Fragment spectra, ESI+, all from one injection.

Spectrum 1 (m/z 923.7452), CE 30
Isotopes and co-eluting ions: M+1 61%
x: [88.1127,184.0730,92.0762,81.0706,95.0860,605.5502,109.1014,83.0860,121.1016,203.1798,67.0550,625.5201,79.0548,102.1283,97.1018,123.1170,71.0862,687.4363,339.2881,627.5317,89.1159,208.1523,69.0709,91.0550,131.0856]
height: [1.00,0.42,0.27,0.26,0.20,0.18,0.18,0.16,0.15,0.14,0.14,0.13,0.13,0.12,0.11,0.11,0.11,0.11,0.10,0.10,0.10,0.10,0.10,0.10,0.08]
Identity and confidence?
Fragments with one fitting formula: 131.0856 C10H11+, 123.1170 C9H15+, 121.1016 C9H13+, 109.1014 C8H13+, 102.1283 C6H16N+, 97.1018 C7H13+, 95.0860 C7H11+, 91.0550 C7H7+, 88.1127 C5H14N+, 83.0860 C6H11+, 81.0706 C6H9+, 79.0548 C6H7+, 71.0862 C5H11+, 69.0709 C5H9+, 67.0550 C5H7+. Eluted at 11.9 min.

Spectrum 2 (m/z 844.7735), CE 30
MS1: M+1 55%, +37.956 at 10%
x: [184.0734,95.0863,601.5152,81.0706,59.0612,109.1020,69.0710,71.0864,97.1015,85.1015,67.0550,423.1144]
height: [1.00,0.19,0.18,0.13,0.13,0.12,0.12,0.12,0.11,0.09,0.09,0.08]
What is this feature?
Fragments with one fitting formula: 109.1020 C8H13+, 97.1015 C7H13+, 95.0863 C7H11+, 85.1015 C6H13+, 81.0706 C6H9+, 71.0864 C5H11+, 67.0550 C5H7+, 59.0612 C2H7N2+. Eluted at 11.8 min.

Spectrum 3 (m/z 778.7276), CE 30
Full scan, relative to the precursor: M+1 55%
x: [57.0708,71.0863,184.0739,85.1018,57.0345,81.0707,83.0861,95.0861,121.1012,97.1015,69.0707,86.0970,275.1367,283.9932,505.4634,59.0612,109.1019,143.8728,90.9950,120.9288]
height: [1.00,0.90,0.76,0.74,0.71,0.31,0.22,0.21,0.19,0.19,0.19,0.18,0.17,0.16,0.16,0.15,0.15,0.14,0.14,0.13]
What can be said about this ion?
Fragments with one fitting formula: 121.1012 C9H13+, 109.1019 C8H13+, 97.1015 C7H13+, 95.0861 C7H11+, 86.0970 C5H12N+, 85.1018 C6H13+, 83.0861 C6H11+, 81.0707 C6H9+, 71.0863 C5H11+, 69.0707 C5H9+, 59.0612 C2H7N2+, 57.0708 C4H9+. Eluted at 11.7 min.

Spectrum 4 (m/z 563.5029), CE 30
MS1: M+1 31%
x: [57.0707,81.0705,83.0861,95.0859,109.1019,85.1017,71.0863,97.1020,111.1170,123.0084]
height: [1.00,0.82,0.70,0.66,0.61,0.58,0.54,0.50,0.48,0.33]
ion: ["C4H9+","C6H9+","C6H11+","C7H11+","C8H13+","C6H13+","C5H11+","C7H13+","C8H15+",null]
Identity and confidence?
Tentative composition C36H67O4+. Estimated probability 0.75. Eluted at 11.8 min.

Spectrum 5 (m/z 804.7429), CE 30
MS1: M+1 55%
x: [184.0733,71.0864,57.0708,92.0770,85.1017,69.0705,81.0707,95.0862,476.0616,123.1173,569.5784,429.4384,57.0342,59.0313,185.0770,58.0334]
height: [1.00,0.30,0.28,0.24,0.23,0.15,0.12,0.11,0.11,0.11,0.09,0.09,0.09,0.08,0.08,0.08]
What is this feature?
Fragments with one fitting formula: 123.1173 C9H15+, 95.0862 C7H11+, 85.1017 C6H13+, 81.0707 C6H9+, 71.0864 C5H11+, 69.0705 C5H9+, 57.0708 C4H9+, 57.0342 C3H5O+. Eluted at 11.8 min.

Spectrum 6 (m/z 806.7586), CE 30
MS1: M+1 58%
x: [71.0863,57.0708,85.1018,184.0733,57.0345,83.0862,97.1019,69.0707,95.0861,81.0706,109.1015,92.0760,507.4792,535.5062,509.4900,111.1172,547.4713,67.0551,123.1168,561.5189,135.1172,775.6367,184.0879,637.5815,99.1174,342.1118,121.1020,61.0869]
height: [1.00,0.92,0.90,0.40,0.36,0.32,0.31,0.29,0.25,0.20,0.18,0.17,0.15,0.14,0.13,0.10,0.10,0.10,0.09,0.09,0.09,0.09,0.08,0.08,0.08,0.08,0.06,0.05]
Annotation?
Fragments with one fitting formula: 135.1172 C10H15+, 123.1168 C9H15+, 121.1020 C9H13+, 111.1172 C8H15+, 109.1015 C8H13+, 99.1174 C7H15+, 97.1019 C7H13+, 95.0861 C7H11+, 85.1018 C6H13+, 83.0862 C6H11+, 81.0706 C6H9+, 71.0863 C5H11+, 69.0707 C5H9+, 67.0551 C5H7+, 57.0708 C4H9+. Eluted at 11.8 min.

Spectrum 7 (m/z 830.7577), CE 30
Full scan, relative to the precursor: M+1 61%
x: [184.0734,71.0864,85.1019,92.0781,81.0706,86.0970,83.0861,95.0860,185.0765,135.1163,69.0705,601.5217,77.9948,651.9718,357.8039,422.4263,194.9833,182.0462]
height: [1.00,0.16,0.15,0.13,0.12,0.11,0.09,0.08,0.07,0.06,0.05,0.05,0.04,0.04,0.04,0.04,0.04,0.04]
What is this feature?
Fragments with one fitting formula: 95.0860 C7H11+, 86.0970 C5H12N+, 85.1019 C6H13+, 83.0861 C6H11+, 81.0706 C6H9+, 71.0864 C5H11+, 69.0705 C5H9+. Eluted at 11.8 min.

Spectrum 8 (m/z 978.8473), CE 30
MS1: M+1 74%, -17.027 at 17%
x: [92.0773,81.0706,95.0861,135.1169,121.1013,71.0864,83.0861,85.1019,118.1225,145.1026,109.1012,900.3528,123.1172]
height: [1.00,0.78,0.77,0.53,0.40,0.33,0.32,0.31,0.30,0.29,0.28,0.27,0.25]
ion: [null,"C6H9+","C7H11+","C10H15+","C9H13+","C5H11+","C6H11+","C6H13+",null,"C11H13+","C8H13+",null,"C9H15+"]
Which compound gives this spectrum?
Tentative composition C63H112NO6+. Estimated probability 0.81. Eluted at 11.9 min.

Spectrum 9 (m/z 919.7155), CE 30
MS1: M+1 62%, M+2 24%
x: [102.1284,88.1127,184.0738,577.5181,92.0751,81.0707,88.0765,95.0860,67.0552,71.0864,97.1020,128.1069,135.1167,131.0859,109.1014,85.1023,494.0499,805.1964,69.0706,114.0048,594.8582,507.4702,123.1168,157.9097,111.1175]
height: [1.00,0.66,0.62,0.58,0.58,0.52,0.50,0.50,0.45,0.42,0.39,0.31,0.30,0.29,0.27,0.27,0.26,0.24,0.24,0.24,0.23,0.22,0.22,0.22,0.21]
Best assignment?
Fragments with one fitting formula: 135.1167 C10H15+, 131.0859 C10H11+, 123.1168 C9H15+, 111.1175 C8H15+, 109.1014 C8H13+, 102.1284 C6H16N+, 97.1020 C7H13+, 95.0860 C7H11+, 88.1127 C5H14N+, 88.0765 C4H10NO+, 81.0707 C6H9+, 71.0864 C5H11+, 69.0706 C5H9+. Eluted at 11.7 min.

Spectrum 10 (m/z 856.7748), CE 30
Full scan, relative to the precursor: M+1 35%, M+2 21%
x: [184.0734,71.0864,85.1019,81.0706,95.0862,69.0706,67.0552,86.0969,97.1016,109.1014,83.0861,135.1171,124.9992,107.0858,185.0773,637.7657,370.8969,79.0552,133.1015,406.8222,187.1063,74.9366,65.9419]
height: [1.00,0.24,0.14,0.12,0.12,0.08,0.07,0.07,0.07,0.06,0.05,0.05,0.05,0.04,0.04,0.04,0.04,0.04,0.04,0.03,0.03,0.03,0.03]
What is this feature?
Fragments with one fitting formula: 109.1014 C8H13+, 97.1016 C7H13+, 95.0862 C7H11+, 86.0969 C5H12N+, 85.1019 C6H13+, 83.0861 C6H11+, 81.0706 C6H9+, 71.0864 C5H11+, 69.0706 C5H9+, 67.0552 C5H7+. Eluted at 11.8 min.

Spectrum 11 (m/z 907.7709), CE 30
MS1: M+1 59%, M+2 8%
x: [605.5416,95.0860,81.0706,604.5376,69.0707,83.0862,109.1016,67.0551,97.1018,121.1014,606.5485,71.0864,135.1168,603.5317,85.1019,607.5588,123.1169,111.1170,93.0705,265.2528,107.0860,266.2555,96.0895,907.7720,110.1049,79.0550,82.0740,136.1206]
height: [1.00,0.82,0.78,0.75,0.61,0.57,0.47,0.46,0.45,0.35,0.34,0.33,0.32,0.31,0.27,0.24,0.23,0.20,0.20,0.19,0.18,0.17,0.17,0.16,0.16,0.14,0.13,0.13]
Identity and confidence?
Fragments with one fitting formula: 135.1168 C10H15+, 123.1169 C9H15+, 121.1014 C9H13+, 111.1170 C8H15+, 109.1016 C8H13+, 107.0860 C8H11+, 97.1018 C7H13+, 95.0860 C7H11+, 93.0705 C7H9+, 85.1019 C6H13+, 83.0862 C6H11+, 81.0706 C6H9+, 79.0550 C6H7+, 71.0864 C5H11+, 69.0707 C5H9+, 67.0551 C5H7+. Eluted at 11.9 min.

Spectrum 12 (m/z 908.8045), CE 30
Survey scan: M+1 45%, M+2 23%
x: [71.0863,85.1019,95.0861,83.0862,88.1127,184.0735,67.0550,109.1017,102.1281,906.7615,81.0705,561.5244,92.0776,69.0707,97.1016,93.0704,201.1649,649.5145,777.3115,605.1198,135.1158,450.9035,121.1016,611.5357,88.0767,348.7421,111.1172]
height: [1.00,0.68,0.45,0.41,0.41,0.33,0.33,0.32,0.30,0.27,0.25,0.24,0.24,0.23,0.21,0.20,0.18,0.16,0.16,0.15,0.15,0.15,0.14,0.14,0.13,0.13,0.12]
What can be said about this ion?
Fragments with one fitting formula: 121.1016 C9H13+, 111.1172 C8H15+, 109.1017 C8H13+, 102.1281 C6H16N+, 97.1016 C7H13+, 95.0861 C7H11+, 93.0704 C7H9+, 88.1127 C5H14N+, 88.0767 C4H10NO+, 85.1019 C6H13+, 83.0862 C6H11+, 81.0705 C6H9+, 71.0863 C5H11+, 69.0707 C5H9+, 67.0550 C5H7+. Eluted at 11.8 min.

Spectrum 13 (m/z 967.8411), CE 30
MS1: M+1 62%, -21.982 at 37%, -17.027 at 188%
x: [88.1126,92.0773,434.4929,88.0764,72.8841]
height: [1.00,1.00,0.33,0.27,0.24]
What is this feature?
Tentative composition C61H111N2O6+. This ion alone may not settle the call. Some main peaks are unassigned, so the spectrum may be mixed. Eluted at 11.8 min.

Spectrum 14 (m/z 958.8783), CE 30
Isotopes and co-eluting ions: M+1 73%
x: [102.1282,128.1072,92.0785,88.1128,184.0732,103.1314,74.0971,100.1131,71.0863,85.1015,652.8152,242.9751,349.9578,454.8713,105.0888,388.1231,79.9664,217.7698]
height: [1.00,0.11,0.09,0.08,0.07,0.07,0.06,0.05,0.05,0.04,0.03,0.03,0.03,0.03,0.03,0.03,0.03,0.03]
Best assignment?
Fragments with one fitting formula: 102.1282 C6H16N+, 88.1128 C5H14N+, 74.0971 C4H12N+. Eluted at 11.8 min.

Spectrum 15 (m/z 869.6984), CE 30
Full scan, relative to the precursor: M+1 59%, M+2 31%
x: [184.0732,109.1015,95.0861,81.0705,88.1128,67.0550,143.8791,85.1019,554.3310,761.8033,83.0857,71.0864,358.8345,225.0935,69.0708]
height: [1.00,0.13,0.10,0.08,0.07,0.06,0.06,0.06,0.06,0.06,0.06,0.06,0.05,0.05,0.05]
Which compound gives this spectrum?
Fragments with one fitting formula: 109.1015 C8H13+, 95.0861 C7H11+, 88.1128 C5H14N+, 85.1019 C6H13+, 83.0857 C6H11+, 81.0705 C6H9+, 71.0864 C5H11+, 69.0708 C5H9+, 67.0550 C5H7+. Eluted at 11.8 min.

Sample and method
Species: Homo sapiens
Mass spectrometer: Thermo Q Exactive Orbitrap
Material: cultured cells
Genotype: IFITM3 overexpression
Strain: THP1
Sample metadata: group: THP1 Oe-IFITM3; chromatography: Reversed phase; ACQUITY UPLC HSS T3 (150 x 2.1mm,1.8um)
Title: IFN-inducible phospholipid levels govern endosomal antiviral immunity
